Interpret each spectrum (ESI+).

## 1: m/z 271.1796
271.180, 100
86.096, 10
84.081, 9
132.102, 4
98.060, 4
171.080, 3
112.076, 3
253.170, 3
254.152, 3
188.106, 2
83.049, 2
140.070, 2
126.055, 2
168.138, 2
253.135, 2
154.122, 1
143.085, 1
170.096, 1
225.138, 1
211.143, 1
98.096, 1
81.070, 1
Neutral losses: NH3 to 254.152, H2O to 253.170, C2H6O to 225.138. Small ions: 112.076 C6H10NO+, 98.060 C5H8NO+, 86.096 C5H12N+, 84.081 C5H10N+, 83.049 C5H7O+. Commonly read as 86.096 (leucine or isoleucine immonium), 84.081 (lysine or pipecolate immonium), though other structures fit. Eluted at 2.6 min.

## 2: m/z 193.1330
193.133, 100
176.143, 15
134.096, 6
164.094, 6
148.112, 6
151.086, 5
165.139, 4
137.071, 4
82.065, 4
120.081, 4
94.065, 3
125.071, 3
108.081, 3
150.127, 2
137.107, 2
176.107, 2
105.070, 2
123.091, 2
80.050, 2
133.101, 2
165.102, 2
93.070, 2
Ion C11H17N2O+, likely [M+H]+ of C11H16N2O; structure open. Confidence 0.81. Eluted at 2.6 min.

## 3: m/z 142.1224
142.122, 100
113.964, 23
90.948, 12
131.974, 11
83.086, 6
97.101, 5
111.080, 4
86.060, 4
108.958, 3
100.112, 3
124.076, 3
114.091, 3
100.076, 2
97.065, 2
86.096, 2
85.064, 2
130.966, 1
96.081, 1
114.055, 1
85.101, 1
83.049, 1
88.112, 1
Ion formula probably C8H16NO+. Eluted at 2.6 min.

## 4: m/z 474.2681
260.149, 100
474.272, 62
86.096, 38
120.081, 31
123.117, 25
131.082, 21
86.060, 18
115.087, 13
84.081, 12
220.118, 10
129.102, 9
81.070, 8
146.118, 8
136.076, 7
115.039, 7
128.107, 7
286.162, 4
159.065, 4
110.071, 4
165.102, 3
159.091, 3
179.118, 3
Ion C23H40NO9+, likely [M+H]+ of C23H39NO9; structure open. A better scan would help confirm this. Confidence 0.86. Eluted at 2.7 min.
Candidates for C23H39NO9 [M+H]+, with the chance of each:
  COC(=O)CCC(=O)OCCOCCN1C(C)(C)CC(OC(=O)CCC(=O)OC)CC1(C)C (in silico), p=0.18
  not listed, p=0.82

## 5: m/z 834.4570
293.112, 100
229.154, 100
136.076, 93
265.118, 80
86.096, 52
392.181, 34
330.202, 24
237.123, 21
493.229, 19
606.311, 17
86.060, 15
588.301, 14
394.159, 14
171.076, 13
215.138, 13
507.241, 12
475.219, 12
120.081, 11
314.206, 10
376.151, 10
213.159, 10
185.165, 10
Small ions: 171.076 C7H11N2O3+, 136.076 C8H10NO+, 120.081 C8H10N+, 86.096 C5H12N+, 86.060 C4H8NO+. Commonly read as 136.076 (tyrosine immonium), 86.096 (leucine or isoleucine immonium), though other structures fit. Eluted at 2.7 min.

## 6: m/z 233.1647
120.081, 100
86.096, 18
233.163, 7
Candidate ion formulas, none certain: C14H21N2O+ (score 0.88, explains 83%). The first would be C14H20N2O as [M+H]+. Small ions: 120.081 C8H10N+, 86.096 C5H12N+. Commonly read as 120.081 (phenylalanine immonium), 86.096 (leucine or isoleucine immonium), though other structures fit. Eluted at 2.7 min.

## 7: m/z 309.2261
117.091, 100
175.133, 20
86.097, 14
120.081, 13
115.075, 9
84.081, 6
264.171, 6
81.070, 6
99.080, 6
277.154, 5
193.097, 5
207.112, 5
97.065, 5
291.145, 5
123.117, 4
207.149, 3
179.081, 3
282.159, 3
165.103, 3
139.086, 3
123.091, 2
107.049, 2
Small ions: 117.091 C6H13O2+, 99.080 C6H11O+, 86.097 C5H12N+, 84.081 C5H10N+, 81.070 C6H9+. Eluted at 2.7 min.

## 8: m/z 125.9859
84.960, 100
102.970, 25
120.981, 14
Reads as calcium adduct ion (CaC3H4NO2+). Confidence 0.65. Eluted at 2.7 min.

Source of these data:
Sample origin: Homo sapiens
Instrument: Q Exactive
Method: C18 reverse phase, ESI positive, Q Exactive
Clinical group: no disease reported
Extract: methanol-water (1:1)
Material: tooth powder
Dataset: phase2 1000 teeth
Repository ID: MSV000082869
